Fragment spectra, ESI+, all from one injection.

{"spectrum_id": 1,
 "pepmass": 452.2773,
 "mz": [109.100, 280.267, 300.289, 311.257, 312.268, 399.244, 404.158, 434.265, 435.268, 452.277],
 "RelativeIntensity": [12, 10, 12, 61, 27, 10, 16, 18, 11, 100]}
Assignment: Ion formula probably C21H43NO7P+. tR 413 s.

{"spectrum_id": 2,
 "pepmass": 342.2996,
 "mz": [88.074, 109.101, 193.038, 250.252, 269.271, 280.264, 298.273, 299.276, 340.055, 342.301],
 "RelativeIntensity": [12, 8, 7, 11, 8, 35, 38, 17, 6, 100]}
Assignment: Ion formula probably C20H40NO3+. tR 417 s.

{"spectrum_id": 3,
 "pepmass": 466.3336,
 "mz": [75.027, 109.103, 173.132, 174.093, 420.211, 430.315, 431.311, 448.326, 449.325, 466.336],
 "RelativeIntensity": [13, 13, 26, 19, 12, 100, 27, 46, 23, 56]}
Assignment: By mass alone: 173.132 C13H17+. No formula scored well. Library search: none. tR 421 s.

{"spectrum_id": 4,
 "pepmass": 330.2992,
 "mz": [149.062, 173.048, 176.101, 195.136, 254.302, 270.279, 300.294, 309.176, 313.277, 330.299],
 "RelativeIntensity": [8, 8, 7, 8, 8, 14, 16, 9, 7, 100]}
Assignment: Ion formula probably C19H40NO3+. A better scan would help confirm this. tR 427 s.

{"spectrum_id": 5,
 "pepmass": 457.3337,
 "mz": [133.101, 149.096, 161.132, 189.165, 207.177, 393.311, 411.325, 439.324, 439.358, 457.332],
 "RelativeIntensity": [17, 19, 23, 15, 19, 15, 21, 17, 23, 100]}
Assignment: Mass differences fit H2O to 439.324. By mass alone: 161.132 C12H17+, 149.096 C10H13O+, 133.101 C10H13+. No formula scored well. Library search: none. tR 428 s.

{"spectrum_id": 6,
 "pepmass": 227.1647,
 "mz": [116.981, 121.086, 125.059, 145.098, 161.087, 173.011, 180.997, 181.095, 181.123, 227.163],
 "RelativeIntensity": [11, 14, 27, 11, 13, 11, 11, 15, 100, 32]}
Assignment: C13H23O3+; most likely C13H22O3 as [M+H]+. No structure assigned. A better scan would help confirm this. Confidence 0.90. tR 428 s.
Peak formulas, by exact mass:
- m/z 227.163 C13H23O3+ (precursor)
- m/z 181.123 C11H17O2+ loss of C2H6O
- m/z 125.059 C7H9O2+
- m/z 121.086 C5H13O3+

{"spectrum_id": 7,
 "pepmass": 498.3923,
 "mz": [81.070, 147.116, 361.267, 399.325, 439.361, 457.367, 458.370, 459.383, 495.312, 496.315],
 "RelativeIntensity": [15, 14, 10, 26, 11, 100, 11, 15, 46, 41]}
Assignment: By mass alone: 81.070 C6H9+. No formula scored well. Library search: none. tR 433 s.

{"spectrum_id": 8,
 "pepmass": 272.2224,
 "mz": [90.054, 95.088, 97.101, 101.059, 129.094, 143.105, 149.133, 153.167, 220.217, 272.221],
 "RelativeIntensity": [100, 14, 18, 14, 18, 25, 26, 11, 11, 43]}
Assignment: C15H30NO3+; most likely C15H29NO3 as [M+H]+. No structure assigned. Likely class: Carboxylic acids and derivatives. Confidence 0.72. tR 435 s.
Peak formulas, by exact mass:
- m/z 272.221 C15H30NO3+ (precursor)
- m/z 149.133 C11H17+
- m/z 101.059 C5H9O2+
- m/z 97.101 C7H13+
- m/z 90.054 C3H8NO2+
Structure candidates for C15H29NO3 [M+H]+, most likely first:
- 7% 2-(dodecanoylamino)propanoic acid, CCCCCCCCCCCC(=O)NC(C)C(=O)O
- 4% N-Dodecanoyl-N-methylglycine, CCCCCCCCCCCC(=O)N(C)CC(=O)O
- 89% something else

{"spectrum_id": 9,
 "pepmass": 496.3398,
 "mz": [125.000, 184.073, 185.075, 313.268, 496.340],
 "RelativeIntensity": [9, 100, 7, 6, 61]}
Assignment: The ion is C24H51NO7P+. A better scan would help confirm this. Confidence 0.97. tR 441 s.
Peak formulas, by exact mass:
- m/z 496.340 C24H51NO7P+ (precursor)
- m/z 184.073 C5H15NO4P+
- m/z 125.000 C2H6O4P+

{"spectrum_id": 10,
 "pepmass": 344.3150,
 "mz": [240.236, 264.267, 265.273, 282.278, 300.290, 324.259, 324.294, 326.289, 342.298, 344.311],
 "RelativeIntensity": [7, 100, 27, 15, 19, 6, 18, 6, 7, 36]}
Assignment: Ion formula probably C20H42NO3+. tR 442 s.

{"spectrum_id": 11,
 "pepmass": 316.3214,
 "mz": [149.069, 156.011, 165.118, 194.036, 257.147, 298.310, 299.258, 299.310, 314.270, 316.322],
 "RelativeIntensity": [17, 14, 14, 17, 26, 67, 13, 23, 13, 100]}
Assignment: Ion formula probably C19H42NO2+. tR 446 s.

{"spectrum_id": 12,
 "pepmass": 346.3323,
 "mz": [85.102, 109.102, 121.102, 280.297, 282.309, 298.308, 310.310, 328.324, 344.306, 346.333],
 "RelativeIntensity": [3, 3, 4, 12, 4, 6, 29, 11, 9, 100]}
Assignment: Ion formula probably C20H44NO3+. A better scan would help confirm this. tR 447 s.

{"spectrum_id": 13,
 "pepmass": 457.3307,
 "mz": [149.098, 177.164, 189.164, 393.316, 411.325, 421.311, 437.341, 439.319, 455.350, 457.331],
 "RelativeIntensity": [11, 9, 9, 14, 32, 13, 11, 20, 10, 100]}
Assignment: C29H45O4+; most likely C29H44O4 as [M+H]+. No structure assigned. Confidence 0.78. tR 453 s.
Peak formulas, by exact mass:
- m/z 457.331 C29H45O4+ (precursor)
- m/z 439.319 C29H43O3+ loss of H2O
- m/z 421.311 C29H41O2+ loss of 2 H2O
- m/z 411.325 C28H43O2+ loss of CH2O2
- m/z 393.316 C28H41O+ loss of CH2O2 + H2O
- m/z 189.164 C14H21+
- m/z 177.164 C13H21+

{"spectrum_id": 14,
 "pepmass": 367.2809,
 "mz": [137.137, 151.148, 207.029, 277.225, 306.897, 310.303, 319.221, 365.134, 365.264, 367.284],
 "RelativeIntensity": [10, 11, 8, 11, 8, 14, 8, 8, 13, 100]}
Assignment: By mass alone: 151.148 C11H19+. No formula scored well. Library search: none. tR 454 s.

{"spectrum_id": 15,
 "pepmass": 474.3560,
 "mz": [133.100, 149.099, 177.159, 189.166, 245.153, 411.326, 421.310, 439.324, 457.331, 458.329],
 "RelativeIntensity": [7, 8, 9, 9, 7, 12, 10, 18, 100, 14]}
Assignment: The ion is C29H48NO4+. A better scan would help confirm this. Confidence 0.96. tR 454 s.
Peak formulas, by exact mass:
- m/z 457.331 C29H45O4+ loss of NH3
- m/z 421.310 C29H41O2+ loss of 2 H2O + NH3
- m/z 411.326 C28H43O2+ loss of CH5NO2
- m/z 245.153 C16H21O2+
- m/z 133.100 C10H13+

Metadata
Species: Mus musculus
Mass spectrometer: Bruker impact HD (Q-TOF)
Preparation in this study: Tissue and biofluid extracts analysed by LC-MS/MS on a Bruker impact HD Q-TOF.
Time: embryonic day 17.5
Dataset: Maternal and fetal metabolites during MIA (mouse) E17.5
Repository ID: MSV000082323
